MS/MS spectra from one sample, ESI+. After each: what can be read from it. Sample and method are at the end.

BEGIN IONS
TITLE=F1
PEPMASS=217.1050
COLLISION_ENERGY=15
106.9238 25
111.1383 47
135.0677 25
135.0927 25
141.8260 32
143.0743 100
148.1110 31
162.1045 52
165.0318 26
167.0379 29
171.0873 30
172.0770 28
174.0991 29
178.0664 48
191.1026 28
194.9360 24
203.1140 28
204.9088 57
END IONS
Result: Mass differences fit HNCO to 174.0991. Formula: undetermined. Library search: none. RT = 13.0 min

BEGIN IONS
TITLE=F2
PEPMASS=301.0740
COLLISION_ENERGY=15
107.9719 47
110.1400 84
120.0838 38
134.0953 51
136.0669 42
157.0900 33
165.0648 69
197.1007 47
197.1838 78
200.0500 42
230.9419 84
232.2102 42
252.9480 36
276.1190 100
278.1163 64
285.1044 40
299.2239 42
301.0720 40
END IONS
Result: Ion formula C18H15NaOP+; adduct and structure open. Another ion of the same compound would help confirm this. Much of the strong signal is not assigned to this ion. The spectrum may be mixed. RT = 13.0 min

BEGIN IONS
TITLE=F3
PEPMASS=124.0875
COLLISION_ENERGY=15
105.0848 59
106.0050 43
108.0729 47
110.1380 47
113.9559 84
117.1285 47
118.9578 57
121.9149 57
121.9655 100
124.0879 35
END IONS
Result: Tentative composition C6H10N3+. A better scan would help confirm this. Much of the strong signal is not assigned to this ion. RT = 13.2 min

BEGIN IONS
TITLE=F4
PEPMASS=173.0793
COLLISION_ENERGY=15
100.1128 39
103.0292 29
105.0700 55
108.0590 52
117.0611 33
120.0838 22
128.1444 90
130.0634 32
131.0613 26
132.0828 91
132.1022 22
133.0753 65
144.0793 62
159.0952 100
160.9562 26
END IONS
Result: By mass alone: 105.0700 C8H9+. Formula: undetermined. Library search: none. RT = 13.2 min

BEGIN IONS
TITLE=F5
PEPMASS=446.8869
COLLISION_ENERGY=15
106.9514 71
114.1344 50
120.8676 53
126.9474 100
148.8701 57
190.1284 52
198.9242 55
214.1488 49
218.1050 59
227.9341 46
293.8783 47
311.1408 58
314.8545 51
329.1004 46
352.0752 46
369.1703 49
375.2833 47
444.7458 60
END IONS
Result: Likely inorganic or metal-containing ion. A better scan would help confirm this. (p = 0.78). RT = 13.2 min

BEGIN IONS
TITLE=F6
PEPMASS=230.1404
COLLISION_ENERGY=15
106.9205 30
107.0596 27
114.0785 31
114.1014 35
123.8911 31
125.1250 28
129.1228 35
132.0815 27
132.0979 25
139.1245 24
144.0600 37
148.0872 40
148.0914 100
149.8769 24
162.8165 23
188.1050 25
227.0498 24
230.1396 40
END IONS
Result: Tentative composition C12H16N5+. Another ion of the same compound would help confirm this. Much of the strong signal is not assigned to this ion. RT = 13.3 min

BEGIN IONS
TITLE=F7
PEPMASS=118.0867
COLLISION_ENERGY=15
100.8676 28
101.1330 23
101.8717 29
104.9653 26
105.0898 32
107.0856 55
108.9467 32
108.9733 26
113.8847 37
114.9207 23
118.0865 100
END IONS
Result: Tentative composition C5H12NO2+. A better scan would help confirm this. Much of the strong signal is not assigned to this ion. RT = 13.3 min

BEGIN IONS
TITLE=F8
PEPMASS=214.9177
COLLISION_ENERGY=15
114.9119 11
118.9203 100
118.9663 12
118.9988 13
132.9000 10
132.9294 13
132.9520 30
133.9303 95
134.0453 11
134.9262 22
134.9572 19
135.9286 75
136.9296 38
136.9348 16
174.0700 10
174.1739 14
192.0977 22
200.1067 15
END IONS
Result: Likely inorganic or metal-containing ion. A better scan would help confirm this. (p = 0.78). RT = 13.4 min

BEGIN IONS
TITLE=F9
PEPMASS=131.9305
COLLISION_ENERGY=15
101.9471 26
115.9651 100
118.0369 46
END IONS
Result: Likely inorganic or metal-containing ion. A better scan would help confirm this. (p = 0.78). RT = 13.5 min

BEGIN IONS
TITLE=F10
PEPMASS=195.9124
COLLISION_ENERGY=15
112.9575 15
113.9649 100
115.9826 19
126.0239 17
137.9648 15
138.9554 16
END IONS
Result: Likely inorganic or metal-containing ion. A better scan would help confirm this. (p = 0.78). RT = 13.6 min

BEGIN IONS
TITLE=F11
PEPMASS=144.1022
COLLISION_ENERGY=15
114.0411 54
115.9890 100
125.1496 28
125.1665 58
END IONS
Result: Tentative composition C7H14NO2+. Much of the strong signal is not assigned to this ion. The spectrum may be mixed. RT = 13.6 min

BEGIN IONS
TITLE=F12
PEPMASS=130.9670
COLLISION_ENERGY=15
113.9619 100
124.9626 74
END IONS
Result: Likely inorganic or metal-containing ion. A better scan would help confirm this. (p = 0.74) The spectrum may be mixed. RT = 13.6 min

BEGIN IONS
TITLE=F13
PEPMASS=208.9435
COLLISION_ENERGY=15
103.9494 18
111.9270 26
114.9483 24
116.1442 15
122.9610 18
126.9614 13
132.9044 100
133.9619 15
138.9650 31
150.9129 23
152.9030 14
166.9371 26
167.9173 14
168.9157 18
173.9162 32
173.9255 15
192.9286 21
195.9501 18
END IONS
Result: Likely inorganic or metal-containing ion. A better scan would help confirm this. (p = 0.78). RT = 13.6 min

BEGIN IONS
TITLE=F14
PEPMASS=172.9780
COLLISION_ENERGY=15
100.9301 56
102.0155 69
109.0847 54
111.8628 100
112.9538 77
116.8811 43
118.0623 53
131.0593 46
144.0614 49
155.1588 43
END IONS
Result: Likely inorganic or metal-containing ion. A better scan would help confirm this. (p = 0.78) The spectrum may be mixed. RT = 13.8 min

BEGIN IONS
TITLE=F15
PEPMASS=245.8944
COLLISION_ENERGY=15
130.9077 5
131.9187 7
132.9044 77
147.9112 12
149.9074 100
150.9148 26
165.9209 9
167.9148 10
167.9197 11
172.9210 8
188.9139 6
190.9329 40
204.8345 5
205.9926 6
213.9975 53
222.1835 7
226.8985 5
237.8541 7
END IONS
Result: Likely inorganic or metal-containing ion. (p = 0.80). RT = 13.8 min

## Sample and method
MS platform: Waters SYNAPT G2-S
